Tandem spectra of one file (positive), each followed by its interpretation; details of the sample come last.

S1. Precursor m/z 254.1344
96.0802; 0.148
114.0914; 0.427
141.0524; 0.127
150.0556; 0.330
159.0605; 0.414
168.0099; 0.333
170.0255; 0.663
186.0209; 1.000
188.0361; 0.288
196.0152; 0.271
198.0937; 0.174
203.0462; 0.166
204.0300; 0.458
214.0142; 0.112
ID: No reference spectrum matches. No confident formula. Fragments with one fitting formula: 114.0914 C6H12NO+, 96.0802 C6H10N+. Elutes at 1.0 min.

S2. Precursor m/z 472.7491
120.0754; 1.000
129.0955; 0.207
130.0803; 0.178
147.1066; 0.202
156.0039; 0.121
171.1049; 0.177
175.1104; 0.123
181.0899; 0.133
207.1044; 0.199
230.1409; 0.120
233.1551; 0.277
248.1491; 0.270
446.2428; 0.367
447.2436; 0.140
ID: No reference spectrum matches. No confident formula. Elutes at 2.7 min.

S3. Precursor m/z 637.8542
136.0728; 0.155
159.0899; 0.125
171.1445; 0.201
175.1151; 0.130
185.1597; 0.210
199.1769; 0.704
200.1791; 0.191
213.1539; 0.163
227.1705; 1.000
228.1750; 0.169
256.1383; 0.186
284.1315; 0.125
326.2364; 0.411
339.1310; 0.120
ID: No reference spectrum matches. No confident formula. Elutes at 2.9 min.

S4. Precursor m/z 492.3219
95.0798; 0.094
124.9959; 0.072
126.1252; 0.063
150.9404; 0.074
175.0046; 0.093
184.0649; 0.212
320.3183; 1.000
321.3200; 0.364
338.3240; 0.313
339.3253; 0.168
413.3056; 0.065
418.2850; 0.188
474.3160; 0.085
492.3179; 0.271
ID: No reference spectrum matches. No confident formula. Elutes at 7.2 min.

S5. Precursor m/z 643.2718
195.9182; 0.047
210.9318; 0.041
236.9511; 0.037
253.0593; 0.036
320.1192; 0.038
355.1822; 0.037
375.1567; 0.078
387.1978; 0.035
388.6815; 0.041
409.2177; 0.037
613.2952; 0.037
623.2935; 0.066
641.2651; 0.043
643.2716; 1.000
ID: Tentative composition C32H44NaO12+. Elutes at 9.5 min.

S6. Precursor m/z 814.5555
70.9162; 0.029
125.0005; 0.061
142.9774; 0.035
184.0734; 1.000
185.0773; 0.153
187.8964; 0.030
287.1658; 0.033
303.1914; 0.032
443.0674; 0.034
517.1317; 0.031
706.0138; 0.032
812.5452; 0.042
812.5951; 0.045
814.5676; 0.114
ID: Ion C44H81NO10P+, likely [M+H]+ of C44H80NO10P; structure open. Estimated probability 0.76. Elutes at 9.7 min.
Ranked candidates: p-isopgf2-pc, CCCCCCCCCCCCCCCC(=O)OCC(COP(=O)([O-])OCC[N+](C)(C)C)OC(=O)CCCC=CCC1C(O)CC(O)C1C=CC(O)CCCCC as [M+H-H2O]+ 0.06 | CCCCCCCCCCCCCCC=COCC(COP(=O)([O-])OCC[N+](C)(C)C)OC(=O)CCCC=CCC1C(O)CC(=O)C1C=CC(O)CCCCC as [M+H]+ 0.03 | CCCCCCCCCCCCCCC=COCC(COP(=O)([O-])OCC[N+](C)(C)C)OC(=O)CCCC=CCC1C(=O)CC(O)C1C=CC(O)CCCCC as [M+H]+ 0.03 | not listed 0.88
Peak assignments: m/z 184.0734 C5H15NO4P+ | m/z 125.0005 C2H6O4P+

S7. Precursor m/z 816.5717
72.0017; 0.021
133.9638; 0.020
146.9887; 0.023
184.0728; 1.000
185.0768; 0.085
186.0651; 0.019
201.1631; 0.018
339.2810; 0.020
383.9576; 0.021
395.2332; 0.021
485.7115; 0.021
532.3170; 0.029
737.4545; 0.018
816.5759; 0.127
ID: A weak lead: PC 36:3;O2, C44H82NO10P, [M+H]+. Estimated probability 0.69. Elutes at 10.4 min.
Peak assignments: m/z 816.5759 C44H83NO10P+ precursor | m/z 184.0728 C5H15NO4P+

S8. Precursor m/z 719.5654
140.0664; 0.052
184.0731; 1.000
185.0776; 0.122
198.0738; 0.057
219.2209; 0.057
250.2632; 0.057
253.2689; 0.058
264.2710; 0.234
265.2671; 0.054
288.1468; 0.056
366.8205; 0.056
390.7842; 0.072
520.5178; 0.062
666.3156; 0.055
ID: Probably SM 34:1;O3, C39H79N2O7P, as [M+H]+. Estimated probability 0.76. Elutes at 10.5 min.
Peak assignments: m/z 184.0731 C5H15NO4P+

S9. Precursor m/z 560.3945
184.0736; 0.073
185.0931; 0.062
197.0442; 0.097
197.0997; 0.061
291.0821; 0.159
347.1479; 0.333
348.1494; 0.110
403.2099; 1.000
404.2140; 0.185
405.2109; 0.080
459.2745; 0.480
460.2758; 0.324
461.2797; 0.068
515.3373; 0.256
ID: Tentative composition C34H50N5O2+. Estimated probability 0.60. Elutes at 11.1 min.
Ranked candidates for C34H49N5O2 [M+H]+: CC(=O)c1ccc(Nc2nc3ccc(C(=O)N(CCC(C)C)CCC(C)C)cc3n2CCCN2CCCCC2)cc1 0.34 | not listed 0.66
Peak assignments: m/z 515.3373 C32H43N4O2+ (loss of C2H7N) | m/z 459.2745 C28H35N4O2+ (loss of C6H15N) | m/z 403.2099 C24H27N4O2+ (loss of C10H23N) | m/z 347.1479 C20H19N4O2+

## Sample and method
Organism or sample type: Homo sapiens
Acquired on: maXis
Study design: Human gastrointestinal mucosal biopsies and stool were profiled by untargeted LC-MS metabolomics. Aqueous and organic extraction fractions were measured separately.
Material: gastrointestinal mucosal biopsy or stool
Method: organic extract, maXis
Data set: Human dataset
Tags: Human, Gastrointestinal tract
